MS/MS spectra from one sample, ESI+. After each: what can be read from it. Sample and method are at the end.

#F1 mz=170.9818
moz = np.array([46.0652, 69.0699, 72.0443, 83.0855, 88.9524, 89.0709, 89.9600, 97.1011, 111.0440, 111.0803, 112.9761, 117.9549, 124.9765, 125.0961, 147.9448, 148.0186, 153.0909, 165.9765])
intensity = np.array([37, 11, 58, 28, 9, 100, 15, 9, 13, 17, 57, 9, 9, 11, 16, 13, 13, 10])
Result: Unassigned. Elutes at 47 s.

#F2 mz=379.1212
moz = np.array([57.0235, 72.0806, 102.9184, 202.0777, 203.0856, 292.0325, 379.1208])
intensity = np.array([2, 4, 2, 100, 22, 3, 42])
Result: Ranked ion formulas (unconfirmed): C22H20ClN2O2+ 0.42. Elutes at 36 s.

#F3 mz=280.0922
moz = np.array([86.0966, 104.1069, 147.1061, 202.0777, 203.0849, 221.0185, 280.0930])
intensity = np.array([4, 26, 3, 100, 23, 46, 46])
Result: Tentative composition C8H20NNaO6P+. Much of the strong signal is not assigned to this ion. Elutes at 33 s.

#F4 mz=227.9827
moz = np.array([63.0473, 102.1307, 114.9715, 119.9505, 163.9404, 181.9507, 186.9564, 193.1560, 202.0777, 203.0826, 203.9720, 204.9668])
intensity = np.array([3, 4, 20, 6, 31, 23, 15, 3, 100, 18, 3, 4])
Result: Reads as inorganic or metal-containing ion. Elutes at 23 s.

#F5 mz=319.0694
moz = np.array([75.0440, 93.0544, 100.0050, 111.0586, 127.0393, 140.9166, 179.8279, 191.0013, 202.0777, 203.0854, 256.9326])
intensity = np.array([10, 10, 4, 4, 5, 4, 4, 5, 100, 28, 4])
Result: The ion is C9H19O10S+. This ion alone may not settle the call. Much of the strong signal is not assigned to this ion. Elutes at 38 s.

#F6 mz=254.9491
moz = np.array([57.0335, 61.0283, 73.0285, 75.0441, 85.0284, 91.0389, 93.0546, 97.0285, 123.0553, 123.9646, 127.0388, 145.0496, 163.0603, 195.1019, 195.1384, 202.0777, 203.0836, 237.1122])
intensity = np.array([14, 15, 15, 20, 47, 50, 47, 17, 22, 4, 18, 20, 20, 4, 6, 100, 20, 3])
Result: Unknown. Elutes at 35 s.

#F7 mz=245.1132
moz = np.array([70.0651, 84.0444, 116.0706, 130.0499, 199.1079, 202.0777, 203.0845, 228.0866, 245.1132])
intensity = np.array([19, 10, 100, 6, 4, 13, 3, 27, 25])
annotation = ["C4H8N+", "C4H6NO+", "C5H10NO2+", "C5H8NO3+", "", "", "", "C10H14NO5+", "precursor"]
Result: [M+H]+ of C10H16N2O5; best candidate, uncertain: gamma-Glutamylproline, NC(CCC(=O)N1CCCC1C(=O)O)C(=O)O. Class: Carboxylic acids and derivatives. Elutes at 55 s.
Candidates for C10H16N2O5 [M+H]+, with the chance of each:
- gamma-Glutamylproline, NC(CCC(=O)N1CCCC1C(=O)O)C(=O)O 0.62
- Glu-Pro, NC(CCC(=O)O)C(=O)N1CCCC1C(=O)O 0.04
- something else 0.34

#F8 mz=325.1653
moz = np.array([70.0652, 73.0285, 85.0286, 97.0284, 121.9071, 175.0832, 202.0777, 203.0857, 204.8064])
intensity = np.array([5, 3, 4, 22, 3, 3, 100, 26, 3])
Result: Fragments with one fitting formula: 97.0284 C5H5O2+. Ranked ion formulas (unconfirmed): C18H21N4O2+ 0.15. Elutes at 36 s.

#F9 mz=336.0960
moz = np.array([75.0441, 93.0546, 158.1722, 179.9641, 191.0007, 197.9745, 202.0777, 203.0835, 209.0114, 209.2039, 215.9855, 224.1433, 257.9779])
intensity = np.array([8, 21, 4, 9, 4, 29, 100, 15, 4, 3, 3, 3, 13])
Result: Tentative composition C9H22NO10S+. This ion alone may not settle the call. Elutes at 38 s.

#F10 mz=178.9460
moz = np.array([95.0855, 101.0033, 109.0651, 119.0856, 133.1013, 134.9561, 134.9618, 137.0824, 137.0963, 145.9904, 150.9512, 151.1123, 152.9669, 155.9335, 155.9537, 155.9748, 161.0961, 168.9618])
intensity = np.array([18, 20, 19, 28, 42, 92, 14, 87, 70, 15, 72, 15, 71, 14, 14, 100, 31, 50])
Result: Likely iron adduct ion: FeC3H7O3S+. Elutes at 53 s.

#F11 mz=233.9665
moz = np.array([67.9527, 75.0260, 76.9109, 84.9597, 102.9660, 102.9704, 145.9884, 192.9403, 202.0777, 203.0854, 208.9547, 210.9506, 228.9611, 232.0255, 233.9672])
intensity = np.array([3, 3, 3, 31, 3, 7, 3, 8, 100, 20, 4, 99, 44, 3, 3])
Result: Reads as inorganic or metal-containing ion. Elutes at 29 s.

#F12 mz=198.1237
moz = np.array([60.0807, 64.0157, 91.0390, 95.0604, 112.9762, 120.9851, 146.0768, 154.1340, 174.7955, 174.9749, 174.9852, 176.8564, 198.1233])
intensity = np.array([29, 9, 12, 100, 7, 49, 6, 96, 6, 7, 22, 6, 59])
annotation = ["C3H10N+", "", "", "C5H7N2+", "", "", "", "C8H16N3+", "", "", "", "", "precursor"]
Result: [M+H]+ of C9H15N3O2; best candidate, uncertain: Hercynine, C[N+](C)(C)C(Cc1cnc[nH]1)C(=O)[O-]. A better scan would help confirm this. Elutes at 32 s.
Candidates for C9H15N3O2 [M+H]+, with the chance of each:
- Hercynine, C[N+](C)(C)C(Cc1cnc[nH]1)C(=O)[O-] 0.70
- something else 0.30

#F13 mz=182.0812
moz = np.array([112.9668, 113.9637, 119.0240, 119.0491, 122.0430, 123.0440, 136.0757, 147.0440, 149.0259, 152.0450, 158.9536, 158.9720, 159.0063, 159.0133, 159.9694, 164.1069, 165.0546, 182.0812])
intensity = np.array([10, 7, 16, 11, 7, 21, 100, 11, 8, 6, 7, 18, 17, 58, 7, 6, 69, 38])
annotation = ["", "", "", "C8H7O+", "", "C7H7O2+", "C8H10NO+", "C9H7O2+", "", "", "", "", "", "", "", "", "C9H9O3+", "precursor"]
Result: [M+H]+ of C9H11NO3; best candidate, uncertain: Tyrosine, NC(Cc1ccc(O)cc1)C(=O)O. This spectrum alone may not be enough to confirm it. Elutes at 39 s.
Candidates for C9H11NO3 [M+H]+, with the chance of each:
- Tyrosine, NC(Cc1ccc(O)cc1)C(=O)O 0.56
- something else 0.44

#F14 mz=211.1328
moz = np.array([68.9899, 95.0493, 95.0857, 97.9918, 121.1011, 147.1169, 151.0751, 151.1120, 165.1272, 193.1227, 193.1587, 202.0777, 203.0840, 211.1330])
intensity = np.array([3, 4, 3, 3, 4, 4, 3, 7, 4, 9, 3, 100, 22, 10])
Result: Ion C12H19O3+, likely [M+H]+ of C12H18O3; structure open. Much of the strong signal is not assigned to this ion. Elutes at 50 s.

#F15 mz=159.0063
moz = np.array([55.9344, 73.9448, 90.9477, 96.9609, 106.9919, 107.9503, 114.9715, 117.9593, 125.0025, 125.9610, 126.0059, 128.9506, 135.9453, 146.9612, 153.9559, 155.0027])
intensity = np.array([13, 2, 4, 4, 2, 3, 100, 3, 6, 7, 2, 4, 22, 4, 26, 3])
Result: Reads as inorganic or metal-containing ion. Elutes at 27 s.

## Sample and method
Listed for the study as a whole: Synechococcus, environmental samples
Mass spectrometer: Orbitrap Exploris 480
Material: algal extract only
Method: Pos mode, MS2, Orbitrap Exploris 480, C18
Dataset: DOM Interlab Ring Trial LCMS - Lab 26
Keywords: LCMS, DOM, Algal, Interlab
